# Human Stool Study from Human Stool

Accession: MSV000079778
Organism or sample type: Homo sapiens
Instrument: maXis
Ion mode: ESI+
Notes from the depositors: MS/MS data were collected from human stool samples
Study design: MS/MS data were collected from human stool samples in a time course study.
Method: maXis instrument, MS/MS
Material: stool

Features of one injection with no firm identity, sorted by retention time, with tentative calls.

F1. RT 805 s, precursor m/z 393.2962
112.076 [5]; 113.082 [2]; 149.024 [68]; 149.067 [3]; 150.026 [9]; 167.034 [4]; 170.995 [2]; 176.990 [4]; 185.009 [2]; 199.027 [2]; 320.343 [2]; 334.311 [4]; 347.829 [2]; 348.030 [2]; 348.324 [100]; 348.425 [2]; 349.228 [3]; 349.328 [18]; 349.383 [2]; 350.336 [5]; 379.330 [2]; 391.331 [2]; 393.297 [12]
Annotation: Best ion formula, uncertain: C22H42NaO4+. This scan alone may not settle the call. Much of the strong signal is not assigned to this ion.

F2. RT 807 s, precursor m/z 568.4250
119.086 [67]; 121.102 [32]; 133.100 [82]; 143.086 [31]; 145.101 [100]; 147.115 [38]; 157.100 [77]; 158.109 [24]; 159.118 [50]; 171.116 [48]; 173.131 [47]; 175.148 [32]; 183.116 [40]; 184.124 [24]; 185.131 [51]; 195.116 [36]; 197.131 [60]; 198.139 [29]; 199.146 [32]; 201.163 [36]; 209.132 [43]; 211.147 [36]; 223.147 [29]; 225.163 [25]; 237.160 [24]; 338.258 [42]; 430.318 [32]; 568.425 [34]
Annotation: Fragments with one fitting formula: 159.118 C12H15+, 145.101 C11H13+, 143.086 C11H11+, 121.102 C9H13+, 119.086 C9H11+.

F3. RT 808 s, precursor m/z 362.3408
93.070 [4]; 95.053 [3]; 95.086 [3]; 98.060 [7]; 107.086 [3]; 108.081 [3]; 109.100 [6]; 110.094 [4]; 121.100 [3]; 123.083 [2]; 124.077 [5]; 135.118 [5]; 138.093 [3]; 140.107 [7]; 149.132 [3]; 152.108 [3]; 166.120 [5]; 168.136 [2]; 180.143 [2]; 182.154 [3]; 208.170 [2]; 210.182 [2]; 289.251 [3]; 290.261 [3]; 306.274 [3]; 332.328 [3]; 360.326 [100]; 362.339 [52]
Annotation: Fragments: 140.107 C8H14NO+, 135.118 C10H15+, 124.077 C7H10NO+, 98.060 C5H8NO+. The ion is C24H44NO+.

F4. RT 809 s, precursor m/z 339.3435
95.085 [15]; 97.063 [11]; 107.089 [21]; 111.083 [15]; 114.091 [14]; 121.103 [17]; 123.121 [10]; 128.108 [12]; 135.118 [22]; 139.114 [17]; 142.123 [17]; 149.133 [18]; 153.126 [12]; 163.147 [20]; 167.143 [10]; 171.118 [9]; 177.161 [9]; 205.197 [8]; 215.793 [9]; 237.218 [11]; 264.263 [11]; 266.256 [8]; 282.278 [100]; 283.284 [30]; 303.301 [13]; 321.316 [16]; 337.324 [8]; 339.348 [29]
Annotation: Fragments with one fitting formula: 135.118 C10H15+, 128.108 C7H14NO+, 121.103 C9H13+, 95.085 C7H11+.

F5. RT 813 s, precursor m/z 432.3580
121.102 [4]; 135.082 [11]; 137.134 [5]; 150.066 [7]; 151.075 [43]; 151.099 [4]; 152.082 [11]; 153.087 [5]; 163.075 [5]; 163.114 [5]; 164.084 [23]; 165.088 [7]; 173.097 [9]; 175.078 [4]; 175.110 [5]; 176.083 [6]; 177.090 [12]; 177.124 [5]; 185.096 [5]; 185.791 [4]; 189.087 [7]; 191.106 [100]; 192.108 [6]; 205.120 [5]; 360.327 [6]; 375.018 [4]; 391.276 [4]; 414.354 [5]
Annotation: Fragments with one fitting formula: 137.134 C10H17+, 135.082 C9H11O+. Formula candidates: C26H46N3O2+ (score 0.17, explains 81%).

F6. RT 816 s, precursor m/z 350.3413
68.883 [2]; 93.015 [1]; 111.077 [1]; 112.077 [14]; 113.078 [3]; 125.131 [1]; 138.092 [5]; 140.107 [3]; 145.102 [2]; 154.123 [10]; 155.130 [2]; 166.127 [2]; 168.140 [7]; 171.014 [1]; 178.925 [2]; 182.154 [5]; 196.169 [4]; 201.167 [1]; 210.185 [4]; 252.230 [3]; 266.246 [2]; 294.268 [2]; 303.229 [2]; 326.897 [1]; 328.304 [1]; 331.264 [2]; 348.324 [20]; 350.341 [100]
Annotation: Best ion formula, uncertain: C23H44NO+.
Candidates for C23H43NO [M+H]+, with the chance of each: 2-methylidene-4-(3-methyloctadecan-3-yl)-3H-1,3-oxazole, C=C1NC(C(C)(CC)CCCCCCCCCCCCCCC)=CO1: 20% | something else: 80%

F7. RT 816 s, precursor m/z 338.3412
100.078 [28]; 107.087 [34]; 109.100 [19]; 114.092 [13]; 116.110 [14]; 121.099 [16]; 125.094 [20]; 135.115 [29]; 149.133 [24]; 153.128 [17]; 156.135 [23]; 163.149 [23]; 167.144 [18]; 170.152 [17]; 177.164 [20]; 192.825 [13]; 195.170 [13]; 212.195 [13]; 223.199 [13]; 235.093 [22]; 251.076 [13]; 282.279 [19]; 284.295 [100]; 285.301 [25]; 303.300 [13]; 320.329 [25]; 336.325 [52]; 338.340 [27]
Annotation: Losses from the precursor: C4H8 to 282.279. The ion is C22H44NO+.

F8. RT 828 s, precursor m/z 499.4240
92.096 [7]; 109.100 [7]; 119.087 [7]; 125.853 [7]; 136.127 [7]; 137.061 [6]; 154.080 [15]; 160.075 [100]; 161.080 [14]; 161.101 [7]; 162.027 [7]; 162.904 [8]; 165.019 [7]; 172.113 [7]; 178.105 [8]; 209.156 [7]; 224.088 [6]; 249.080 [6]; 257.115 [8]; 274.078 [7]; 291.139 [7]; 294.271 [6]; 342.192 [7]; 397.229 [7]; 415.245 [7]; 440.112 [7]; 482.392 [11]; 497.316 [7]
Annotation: Peaks explained: 209.156 C13H21O2+, 172.113 C12H14N+, 160.075 C10H10NO+. [M+H]+ of C32H54N2O2; a weak lead is N-behenoyl-5-hydroxytryptamide, CCCCCCCCCCCCCCCCCCCCCC(=O)NCCc1c[nH]c2ccc(O)cc12 or something close to it.
Candidates for C32H54N2O2 [M+H]+, with the chance of each: N-behenoyl-5-hydroxytryptamide, CCCCCCCCCCCCCCCCCCCCCC(=O)NCCc1c[nH]c2ccc(O)cc12: 34% | something else: 66%

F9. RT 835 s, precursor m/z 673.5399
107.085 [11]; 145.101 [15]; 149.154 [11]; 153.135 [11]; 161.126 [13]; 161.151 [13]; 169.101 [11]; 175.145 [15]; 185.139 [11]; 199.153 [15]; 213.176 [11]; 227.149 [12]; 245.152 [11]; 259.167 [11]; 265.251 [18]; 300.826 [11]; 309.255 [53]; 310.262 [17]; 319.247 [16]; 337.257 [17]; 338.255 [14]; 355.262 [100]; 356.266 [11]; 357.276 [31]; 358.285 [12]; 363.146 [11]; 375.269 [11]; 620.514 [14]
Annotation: Fragment formulas: 355.262 C24H35O2+, 265.251 C18H33O+. [M+H]+ of C42H72O6; probably CCCCCCCCC=CCCCCCCCC(=O)OC1CCC2(C)C(C1)CC(O)C1C2CC(O)C2(C)C(C(C)CCC(=O)O)CCC12 or a near isomer.

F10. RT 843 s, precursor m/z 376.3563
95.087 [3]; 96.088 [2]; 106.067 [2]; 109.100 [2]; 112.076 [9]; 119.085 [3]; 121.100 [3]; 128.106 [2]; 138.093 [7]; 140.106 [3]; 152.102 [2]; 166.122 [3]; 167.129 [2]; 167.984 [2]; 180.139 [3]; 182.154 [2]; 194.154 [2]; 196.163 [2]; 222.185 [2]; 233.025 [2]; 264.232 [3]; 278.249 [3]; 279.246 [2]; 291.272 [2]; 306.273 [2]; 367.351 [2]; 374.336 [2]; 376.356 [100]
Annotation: Fragments with one fitting formula: 138.093 C8H12NO+. Formula candidates: C25H46NO+ (score 0.67, explains 55%). If right, neutral C25H45NO, [M+H]+.

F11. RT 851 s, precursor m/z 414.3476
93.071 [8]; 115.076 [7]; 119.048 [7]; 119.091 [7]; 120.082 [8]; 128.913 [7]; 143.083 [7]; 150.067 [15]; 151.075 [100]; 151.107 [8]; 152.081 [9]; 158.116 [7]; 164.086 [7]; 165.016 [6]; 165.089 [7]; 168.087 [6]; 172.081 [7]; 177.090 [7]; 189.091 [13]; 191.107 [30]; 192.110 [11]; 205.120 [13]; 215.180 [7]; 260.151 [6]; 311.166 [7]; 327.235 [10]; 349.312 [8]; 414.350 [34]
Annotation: Fragments with one fitting formula: 151.107 C5H15N2O3+, 120.082 C8H10N+, 93.071 C7H9+. Formula candidates: C26H44N3O+ (score 0.21, explains 67%).

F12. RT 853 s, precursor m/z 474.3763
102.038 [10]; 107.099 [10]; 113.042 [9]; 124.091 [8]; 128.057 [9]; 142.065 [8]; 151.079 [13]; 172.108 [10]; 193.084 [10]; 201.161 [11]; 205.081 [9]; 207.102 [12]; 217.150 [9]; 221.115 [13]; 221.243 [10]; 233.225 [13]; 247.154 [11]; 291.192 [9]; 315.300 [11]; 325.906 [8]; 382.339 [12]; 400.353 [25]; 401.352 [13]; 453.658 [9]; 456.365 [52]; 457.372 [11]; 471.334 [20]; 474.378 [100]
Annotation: Losses from the precursor: H2O to 456.365. Fragments with one fitting formula: 142.065 C10H8N+.

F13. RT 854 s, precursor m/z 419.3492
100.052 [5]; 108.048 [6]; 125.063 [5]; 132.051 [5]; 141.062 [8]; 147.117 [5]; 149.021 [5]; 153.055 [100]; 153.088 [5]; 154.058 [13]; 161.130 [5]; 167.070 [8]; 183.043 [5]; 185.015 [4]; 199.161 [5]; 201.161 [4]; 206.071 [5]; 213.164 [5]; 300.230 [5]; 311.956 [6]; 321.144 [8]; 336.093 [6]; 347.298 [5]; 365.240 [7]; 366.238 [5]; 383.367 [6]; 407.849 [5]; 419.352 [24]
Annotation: Likely formula C27H46O3 ([M+H]+, ion C27H47O3+). This scan alone may not settle the call.

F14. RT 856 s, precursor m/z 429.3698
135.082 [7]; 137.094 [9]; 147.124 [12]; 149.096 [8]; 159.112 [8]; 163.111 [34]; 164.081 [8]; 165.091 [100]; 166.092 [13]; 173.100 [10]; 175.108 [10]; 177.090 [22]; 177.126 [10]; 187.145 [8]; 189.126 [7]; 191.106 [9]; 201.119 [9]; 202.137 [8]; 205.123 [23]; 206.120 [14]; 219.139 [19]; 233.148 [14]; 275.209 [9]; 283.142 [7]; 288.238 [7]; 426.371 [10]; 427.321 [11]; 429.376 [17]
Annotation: Best ion formula, uncertain: C29H49O2+. This scan alone may not settle the call.

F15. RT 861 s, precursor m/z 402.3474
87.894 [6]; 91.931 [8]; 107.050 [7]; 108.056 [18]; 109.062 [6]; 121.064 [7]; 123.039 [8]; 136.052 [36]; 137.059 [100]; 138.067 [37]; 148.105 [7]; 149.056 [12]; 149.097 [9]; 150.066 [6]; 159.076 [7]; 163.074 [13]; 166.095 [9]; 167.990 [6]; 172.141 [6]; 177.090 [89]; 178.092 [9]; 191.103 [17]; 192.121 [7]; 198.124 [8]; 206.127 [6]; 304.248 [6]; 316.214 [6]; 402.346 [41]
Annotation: Fragments with one fitting formula: 107.050 C7H7O+. Formula candidates: C25H44N3O+ (score 0.35, explains 59%).

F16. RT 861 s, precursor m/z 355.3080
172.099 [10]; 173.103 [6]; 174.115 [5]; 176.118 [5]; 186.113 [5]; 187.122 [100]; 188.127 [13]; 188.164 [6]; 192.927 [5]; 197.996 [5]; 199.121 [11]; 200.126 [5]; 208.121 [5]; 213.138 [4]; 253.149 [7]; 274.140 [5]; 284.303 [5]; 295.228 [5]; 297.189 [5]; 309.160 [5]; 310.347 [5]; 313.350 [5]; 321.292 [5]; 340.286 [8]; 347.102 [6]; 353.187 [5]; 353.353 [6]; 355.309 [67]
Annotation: Best ion formula, uncertain: C24H39N2+. This scan alone may not settle the call.

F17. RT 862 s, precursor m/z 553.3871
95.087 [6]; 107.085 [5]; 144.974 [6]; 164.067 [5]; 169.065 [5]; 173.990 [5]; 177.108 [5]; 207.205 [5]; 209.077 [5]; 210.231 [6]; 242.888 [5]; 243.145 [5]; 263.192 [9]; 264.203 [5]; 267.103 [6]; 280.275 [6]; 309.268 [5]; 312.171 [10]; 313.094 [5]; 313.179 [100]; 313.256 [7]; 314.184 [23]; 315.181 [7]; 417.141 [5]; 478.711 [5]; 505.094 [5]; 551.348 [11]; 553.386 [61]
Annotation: Fragments: 313.256 C22H33O+, 169.065 C12H9O+. [M+Na]+ of C33H54O5; a weak lead is vitamin e succinate, Cc1c(C)c2c(c(C)c1OC(=O)CCC(=O)O)CCC(C)(CCCC(C)CCCC(C)CCCC(C)C)O2 or something close to it.
Candidates for C33H54O5 [M+Na]+, with the chance of each: vitamin e succinate, Cc1c(C)c2c(c(C)c1OC(=O)CCC(=O)O)CCC(C)(CCCC(C)CCCC(C)CCCC(C)C)O2: 56% | CC(=O)Oc1c(C)c(C)c2c(c1C)CC(OC(C)=O)C(C)(CCCC(C)CCCC(C)CCCC(C)C)O2: 13% | something else: 31%

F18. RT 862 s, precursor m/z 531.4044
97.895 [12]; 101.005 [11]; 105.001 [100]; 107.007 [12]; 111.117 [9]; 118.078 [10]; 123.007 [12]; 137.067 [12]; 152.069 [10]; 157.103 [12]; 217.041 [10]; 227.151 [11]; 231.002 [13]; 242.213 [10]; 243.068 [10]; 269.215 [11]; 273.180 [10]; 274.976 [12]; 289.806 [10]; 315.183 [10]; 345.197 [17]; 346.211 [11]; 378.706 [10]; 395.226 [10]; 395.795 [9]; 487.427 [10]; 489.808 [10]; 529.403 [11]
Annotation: The ion is C30H59O5S+. This scan alone may not settle the call.

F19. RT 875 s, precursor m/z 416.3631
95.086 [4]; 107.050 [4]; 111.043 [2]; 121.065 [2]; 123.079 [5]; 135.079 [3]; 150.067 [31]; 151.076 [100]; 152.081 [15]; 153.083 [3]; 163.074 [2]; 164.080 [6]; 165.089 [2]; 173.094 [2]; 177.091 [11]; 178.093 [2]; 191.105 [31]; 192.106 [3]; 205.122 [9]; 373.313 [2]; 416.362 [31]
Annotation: Formula candidates: C26H46N3O+ (score 0.16, explains 77%).
